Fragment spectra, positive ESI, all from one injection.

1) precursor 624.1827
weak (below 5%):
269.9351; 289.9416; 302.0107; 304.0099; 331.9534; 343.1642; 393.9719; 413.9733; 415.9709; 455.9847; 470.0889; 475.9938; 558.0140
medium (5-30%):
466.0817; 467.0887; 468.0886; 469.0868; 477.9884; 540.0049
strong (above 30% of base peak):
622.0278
Fragments: 469.0868 C19H21N2O10S+, 467.0887 C19H19N2O12+. Ion formula probably C27H34N3O12S+. Much of the strong signal is not assigned to this ion. Retention 7.4 min.

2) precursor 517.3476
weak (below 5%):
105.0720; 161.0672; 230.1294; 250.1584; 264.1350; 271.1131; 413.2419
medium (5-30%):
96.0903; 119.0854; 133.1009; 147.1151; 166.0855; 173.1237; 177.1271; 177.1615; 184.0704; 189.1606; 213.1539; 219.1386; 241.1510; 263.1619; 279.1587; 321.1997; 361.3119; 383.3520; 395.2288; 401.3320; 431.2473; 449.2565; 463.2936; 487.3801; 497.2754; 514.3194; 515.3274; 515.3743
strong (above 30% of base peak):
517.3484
Low-mass fragments fit 133.1009 C10H13+, 119.0854 C9H11+. Retention 8.2 min.

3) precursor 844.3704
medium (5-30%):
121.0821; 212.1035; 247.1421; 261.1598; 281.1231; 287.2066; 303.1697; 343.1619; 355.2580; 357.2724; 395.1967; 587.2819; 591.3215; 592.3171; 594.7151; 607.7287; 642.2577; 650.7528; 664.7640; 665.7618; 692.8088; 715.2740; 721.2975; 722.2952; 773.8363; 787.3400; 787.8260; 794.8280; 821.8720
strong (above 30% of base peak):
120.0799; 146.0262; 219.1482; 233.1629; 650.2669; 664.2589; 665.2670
Low-mass fragments fit 120.0799 C8H10N+. Possible markers: 120.0799 (phenylalanine immonium). Retention 6.8 min.

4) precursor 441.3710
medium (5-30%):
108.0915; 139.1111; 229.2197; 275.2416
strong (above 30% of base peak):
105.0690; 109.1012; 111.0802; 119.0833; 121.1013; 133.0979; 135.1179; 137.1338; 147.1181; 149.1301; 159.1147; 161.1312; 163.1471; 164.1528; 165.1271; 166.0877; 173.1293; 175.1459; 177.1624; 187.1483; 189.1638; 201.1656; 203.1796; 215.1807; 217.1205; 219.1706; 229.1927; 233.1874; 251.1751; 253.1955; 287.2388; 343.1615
Assigned ions: 229.1927 C17H25+, 203.1796 C15H23+, 189.1638 C14H21+, 163.1471 C12H19+, 111.0802 C7H11O+, 109.1012 C8H13+. The ion is C30H49O2+. Retention 8.1 min.

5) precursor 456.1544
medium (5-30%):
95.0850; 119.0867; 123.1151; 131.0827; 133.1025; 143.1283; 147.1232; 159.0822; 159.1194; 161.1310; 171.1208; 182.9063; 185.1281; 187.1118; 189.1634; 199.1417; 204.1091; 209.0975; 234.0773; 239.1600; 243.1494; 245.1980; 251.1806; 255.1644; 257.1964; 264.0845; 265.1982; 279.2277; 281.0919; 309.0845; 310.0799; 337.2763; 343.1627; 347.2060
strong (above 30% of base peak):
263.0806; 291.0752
C26H22N3O5+; most likely C26H21N3O5 as [M+H]+. No structure assigned. This scan alone may not settle the call. Retention 7.5 min.
Structure candidates for C26H21N3O5 [M+H]+, most likely first: O=C(NC(Cc1ccccc1)C(=O)O)c1cc2c([nH]c3ccccc32)c(-c2ccc(CO)o2)n1 (in silico) (0.17); none of these (0.83)

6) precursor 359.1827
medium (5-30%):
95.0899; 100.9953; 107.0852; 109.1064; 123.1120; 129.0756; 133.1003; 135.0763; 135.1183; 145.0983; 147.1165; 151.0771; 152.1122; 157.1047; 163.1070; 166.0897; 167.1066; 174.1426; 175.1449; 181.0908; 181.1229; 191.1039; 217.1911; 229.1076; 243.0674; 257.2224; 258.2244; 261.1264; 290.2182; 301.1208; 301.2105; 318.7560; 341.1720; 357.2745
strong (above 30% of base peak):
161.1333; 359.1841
Precursor loses H2O to 341.1720. Peaks explained: 341.1720 C19H26NaO4+, 191.1039 C10H16NaO2+, 181.1229 C11H17O2+, 147.1165 C11H15+, 133.1003 C10H13+, 107.0852 C8H11+. Ion formula probably C19H28NaO5+. Retention 7.0 min.

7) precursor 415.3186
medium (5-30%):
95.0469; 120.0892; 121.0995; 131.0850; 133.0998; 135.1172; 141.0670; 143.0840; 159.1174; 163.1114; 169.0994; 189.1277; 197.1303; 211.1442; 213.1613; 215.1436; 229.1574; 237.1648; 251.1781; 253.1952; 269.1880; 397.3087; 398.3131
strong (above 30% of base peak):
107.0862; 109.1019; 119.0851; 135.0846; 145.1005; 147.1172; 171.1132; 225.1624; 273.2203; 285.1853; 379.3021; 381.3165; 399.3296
Precursor loses H2O to 397.3087. Main product ions: 285.1853 C19H25O2+, 147.1172 C11H15+, 145.1005 C11H13+, 119.0851 C9H11+. Ion formula probably C27H43O3+. Retention 8.1 min.
Structure candidates for C27H42O3 [M+H]+, most likely first: CC(C)=CCCC(C)C1CCC2C1(C)CCC1C23C=CC2(CC(O)CCC12C)OO3 (0.06); 5alpha,9alpha-epidioxy-cholesta-6,8(14)-dien-3beta-ol, CC(C)CCCC(C)C1CCC2=C3C=CC45CC(O)CCC4(C)C3(CCC21C)OO5 (0.04); none of these (0.90)

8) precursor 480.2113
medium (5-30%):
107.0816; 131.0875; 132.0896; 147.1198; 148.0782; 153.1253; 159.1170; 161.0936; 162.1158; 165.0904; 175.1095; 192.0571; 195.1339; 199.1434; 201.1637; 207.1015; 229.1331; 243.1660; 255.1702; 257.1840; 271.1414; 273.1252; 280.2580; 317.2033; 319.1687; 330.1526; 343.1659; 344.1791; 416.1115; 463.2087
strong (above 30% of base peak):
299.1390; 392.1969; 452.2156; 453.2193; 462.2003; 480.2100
Precursor loses H2O to 462.2003, CO to 452.2156. Ion formula probably C26H30N3O6+. This scan alone may not settle the call. Retention 7.4 min.

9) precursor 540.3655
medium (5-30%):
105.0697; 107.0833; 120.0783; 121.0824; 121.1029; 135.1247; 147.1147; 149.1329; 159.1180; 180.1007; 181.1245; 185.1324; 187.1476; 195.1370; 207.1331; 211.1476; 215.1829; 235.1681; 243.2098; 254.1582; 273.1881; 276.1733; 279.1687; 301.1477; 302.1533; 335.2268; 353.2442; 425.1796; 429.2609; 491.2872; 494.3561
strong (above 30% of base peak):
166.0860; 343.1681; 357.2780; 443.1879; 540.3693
Low-mass fragments fit 149.1329 C11H17+, 105.0697 C8H9+. Retention 6.5 min.

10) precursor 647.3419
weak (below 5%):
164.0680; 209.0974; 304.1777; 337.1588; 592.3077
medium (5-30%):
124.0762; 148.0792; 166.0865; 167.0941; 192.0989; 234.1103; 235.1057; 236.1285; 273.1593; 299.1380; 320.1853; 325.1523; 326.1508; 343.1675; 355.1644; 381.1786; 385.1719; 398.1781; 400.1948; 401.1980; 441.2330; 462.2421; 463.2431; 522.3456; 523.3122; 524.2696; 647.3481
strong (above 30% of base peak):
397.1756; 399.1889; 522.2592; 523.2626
Assigned ions: 397.1756 C22H25N2O5+, 381.1786 C22H25N2O4+, 343.1675 C24H23O2+. Ion formula probably C36H47N4O7+. Retention 6.5 min.

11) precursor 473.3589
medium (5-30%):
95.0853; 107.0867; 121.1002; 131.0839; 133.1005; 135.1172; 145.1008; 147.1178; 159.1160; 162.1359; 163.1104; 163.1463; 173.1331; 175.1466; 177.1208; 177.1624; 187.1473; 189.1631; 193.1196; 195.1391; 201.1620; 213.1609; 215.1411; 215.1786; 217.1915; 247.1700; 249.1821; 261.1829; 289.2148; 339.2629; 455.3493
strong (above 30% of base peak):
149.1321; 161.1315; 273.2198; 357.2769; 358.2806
Precursor loses H2O to 455.3493. Low-mass fragments fit 173.1331 C13H17+, 161.1315 C12H17+, 149.1321 C11H17+, 135.1172 C10H15+, 121.1002 C9H13+. Candidate ion formulas, none certain: C28H50NaO4+, score 0.10. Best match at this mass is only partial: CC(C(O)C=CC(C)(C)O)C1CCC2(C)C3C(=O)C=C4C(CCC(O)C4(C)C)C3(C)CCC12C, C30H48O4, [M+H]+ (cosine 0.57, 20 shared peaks). Retention 7.3 min.

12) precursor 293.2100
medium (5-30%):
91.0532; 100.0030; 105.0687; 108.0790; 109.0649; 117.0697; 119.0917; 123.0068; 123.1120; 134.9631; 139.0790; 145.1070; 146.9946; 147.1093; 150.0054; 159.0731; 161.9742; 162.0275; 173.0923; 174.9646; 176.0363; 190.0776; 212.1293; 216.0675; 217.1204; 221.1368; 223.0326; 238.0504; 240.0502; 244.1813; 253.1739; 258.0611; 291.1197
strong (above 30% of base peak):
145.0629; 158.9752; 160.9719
Low-mass fragments fit 145.1070 C5H13N4O+, 117.0697 C9H9+, 109.0649 C7H9O+. Retention 7.5 min.

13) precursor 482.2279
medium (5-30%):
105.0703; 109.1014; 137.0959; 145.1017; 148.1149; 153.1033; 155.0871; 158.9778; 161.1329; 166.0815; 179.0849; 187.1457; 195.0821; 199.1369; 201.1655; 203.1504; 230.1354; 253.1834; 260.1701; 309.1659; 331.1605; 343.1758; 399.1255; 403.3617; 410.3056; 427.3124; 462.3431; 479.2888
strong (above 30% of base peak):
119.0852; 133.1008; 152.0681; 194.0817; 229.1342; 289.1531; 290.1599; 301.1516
Low-mass fragments fit 145.1017 C11H13+, 133.1008 C10H13+, 119.0852 C9H11+, 109.1014 C8H13+, 105.0703 C8H9+. Retention 7.9 min.

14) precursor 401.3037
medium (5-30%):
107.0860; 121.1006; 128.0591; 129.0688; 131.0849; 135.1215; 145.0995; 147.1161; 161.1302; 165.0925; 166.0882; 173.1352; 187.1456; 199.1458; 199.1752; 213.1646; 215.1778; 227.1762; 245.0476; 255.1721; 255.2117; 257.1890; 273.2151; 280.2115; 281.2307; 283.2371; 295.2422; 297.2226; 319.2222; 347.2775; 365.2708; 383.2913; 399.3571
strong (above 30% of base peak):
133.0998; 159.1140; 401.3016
Precursor loses H2O to 383.2913. Assigned ions: 383.2913 C26H39O2+, 147.1161 C11H15+, 133.0998 C10H13+. Ion formula probably C26H41O3+. Much of the strong signal is not assigned to this ion. Retention 6.8 min.

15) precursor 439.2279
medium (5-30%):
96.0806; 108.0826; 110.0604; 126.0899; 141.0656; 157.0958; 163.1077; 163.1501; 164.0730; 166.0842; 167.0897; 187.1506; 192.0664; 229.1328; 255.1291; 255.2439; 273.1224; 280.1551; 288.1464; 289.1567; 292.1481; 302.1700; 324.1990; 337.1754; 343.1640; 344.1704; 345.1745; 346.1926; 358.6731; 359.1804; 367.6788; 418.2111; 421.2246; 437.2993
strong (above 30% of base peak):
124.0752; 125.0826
Low-mass fragments fit 110.0604 C6H8NO+, 96.0806 C6H10N+. Retention 6.7 min.

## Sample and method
Organisms in the study include: Homo sapiens, Rattus norvegicus
Mass spectrometer: maXis
Preparation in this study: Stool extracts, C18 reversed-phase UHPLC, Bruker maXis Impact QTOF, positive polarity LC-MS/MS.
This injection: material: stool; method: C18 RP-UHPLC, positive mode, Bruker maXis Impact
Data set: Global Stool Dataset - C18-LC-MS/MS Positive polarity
